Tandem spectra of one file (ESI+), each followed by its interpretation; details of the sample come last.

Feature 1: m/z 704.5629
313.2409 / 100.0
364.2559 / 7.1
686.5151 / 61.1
Tentative composition C39H79NO7P+. This scan alone may not settle the call. Retention time: 1387 s.
Peak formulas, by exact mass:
- 313.2409: C21H31NO+•

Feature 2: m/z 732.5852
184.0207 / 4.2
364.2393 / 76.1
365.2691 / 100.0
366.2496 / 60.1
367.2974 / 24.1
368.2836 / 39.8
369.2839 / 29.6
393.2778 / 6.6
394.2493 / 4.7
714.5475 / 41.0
Tentative composition C41H81NO7P+. What was isolated is the M+2 isotope of that ion. Retention time: 1387 s.

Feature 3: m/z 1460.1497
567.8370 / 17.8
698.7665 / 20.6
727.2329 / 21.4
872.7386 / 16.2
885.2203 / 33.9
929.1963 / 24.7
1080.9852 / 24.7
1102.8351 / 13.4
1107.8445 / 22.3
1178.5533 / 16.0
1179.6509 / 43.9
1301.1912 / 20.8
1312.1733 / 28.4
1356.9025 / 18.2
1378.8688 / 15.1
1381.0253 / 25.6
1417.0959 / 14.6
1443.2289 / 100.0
Composition C82H161N2O14P2+; not identified further. This ion alone may not settle the call. Much of the strong signal is not assigned to this ion. Retention time: 1389 s.

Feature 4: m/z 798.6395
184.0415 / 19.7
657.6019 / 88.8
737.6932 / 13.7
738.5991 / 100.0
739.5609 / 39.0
A weak lead: PC O-38:3, C46H88NO7P, [M+H]+. This scan alone may not settle the call. Retention time: 1392 s.
Peak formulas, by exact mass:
- 738.5991: C44H83O6P+•

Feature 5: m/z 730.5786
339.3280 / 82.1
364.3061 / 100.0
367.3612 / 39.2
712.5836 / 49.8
Tentative composition C41H81NO7P+. This scan alone may not settle the call. Retention time: 1392 s.

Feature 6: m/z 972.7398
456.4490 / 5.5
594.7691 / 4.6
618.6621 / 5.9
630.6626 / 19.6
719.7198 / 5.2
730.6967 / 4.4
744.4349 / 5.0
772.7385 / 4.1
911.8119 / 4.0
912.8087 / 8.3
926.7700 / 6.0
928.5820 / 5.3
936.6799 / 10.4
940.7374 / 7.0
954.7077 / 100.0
Tentative composition C54H102NO13+. This scan alone may not settle the call. Retention time: 1393 s.
Peak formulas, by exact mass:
- 954.7077: C54H98O13+•
- 730.6967: C44H92NO6+

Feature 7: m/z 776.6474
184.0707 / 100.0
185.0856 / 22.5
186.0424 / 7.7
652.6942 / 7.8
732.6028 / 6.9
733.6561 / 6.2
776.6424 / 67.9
Tentative composition C44H89NO7P+. What was isolated is the M+2 isotope of that ion. Retention time: 1393 s.

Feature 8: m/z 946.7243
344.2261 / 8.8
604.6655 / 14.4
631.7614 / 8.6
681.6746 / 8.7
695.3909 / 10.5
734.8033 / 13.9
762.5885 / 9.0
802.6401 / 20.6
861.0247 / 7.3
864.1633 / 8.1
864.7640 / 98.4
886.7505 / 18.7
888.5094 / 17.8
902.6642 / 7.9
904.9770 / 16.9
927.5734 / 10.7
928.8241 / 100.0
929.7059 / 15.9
Tentative composition C52H100NO13+. This scan alone may not settle the call. Retention time: 1399 s.

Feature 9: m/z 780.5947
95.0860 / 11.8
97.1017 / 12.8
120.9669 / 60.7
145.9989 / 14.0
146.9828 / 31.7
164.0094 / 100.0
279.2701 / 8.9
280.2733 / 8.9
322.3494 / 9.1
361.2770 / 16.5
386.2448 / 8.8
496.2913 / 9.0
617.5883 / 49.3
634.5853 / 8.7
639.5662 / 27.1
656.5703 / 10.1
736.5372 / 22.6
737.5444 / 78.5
Tentative composition C45H83NO7P+. Retention time: 1400 s.

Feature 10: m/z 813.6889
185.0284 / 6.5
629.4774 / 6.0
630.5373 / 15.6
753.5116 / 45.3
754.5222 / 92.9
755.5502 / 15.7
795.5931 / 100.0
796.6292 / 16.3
Composition C47H94N2O6P+; not identified further. This scan alone may not settle the call. Much of the strong signal is not assigned to this ion. Retention time: 1401 s.

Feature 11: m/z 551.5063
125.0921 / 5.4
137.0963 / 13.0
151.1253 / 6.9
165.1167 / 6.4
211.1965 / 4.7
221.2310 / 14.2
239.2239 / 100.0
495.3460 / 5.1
Composition C35H67O4+; not identified further. This scan alone may not settle the call. Much of the strong signal is not assigned to this ion. Retention time: 1403 s.

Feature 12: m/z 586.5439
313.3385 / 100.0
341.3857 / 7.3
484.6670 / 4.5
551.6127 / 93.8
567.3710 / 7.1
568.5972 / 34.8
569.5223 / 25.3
Tentative composition C35H72NO5+. This scan alone may not settle the call. Much of the strong signal is not assigned to this ion. Retention time: 1404 s.

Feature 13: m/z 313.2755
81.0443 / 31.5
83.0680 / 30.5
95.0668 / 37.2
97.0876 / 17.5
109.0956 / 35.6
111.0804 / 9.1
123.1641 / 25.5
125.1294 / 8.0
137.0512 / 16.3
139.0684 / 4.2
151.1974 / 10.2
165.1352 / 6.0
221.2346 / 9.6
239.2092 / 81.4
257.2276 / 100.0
Tentative composition C19H37O3+. Much of the strong signal is not assigned to this ion. Retention time: 1405 s.

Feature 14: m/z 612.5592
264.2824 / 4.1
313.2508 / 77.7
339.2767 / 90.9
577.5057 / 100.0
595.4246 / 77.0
Composition C37H74NO5+; not identified further. This scan alone may not settle the call. Retention time: 1407 s.

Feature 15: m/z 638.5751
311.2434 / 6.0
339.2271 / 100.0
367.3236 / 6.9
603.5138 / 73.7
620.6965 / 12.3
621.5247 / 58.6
Tentative composition C39H76NO5+. This scan alone may not settle the call. Much of the strong signal is not assigned to this ion. Retention time: 1411 s.

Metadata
Sample origin: Homo sapiens
MS platform: LTQ Orbitrap Velos
Material: cells
Treatment: viral protein NSP9 plasmid
Time: 48 h
Strain: HEK293T
Data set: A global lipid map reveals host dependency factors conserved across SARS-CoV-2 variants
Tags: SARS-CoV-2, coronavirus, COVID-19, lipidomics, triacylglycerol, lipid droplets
